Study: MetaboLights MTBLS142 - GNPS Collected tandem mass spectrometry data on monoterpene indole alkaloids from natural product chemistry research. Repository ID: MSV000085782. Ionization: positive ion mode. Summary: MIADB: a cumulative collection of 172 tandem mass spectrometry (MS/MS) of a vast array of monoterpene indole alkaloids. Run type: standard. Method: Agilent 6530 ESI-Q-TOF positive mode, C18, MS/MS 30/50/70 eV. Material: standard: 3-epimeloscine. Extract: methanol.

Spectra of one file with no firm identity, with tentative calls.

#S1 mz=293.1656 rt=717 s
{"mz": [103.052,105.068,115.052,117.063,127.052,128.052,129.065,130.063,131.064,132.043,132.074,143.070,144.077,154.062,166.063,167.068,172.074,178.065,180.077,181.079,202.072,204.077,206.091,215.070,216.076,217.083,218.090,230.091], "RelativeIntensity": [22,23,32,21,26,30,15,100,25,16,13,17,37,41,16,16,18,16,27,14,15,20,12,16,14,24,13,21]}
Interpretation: The ion is C19H21N2O+. Much of the strong signal is not assigned to this ion.

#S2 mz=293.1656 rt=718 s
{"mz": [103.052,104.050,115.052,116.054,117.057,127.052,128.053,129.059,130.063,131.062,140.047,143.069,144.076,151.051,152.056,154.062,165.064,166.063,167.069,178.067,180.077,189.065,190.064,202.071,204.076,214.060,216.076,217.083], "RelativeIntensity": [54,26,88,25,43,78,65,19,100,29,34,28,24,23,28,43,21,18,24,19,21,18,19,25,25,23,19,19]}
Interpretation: The ion is C19H21N2O+. Much of the strong signal is not assigned to this ion.
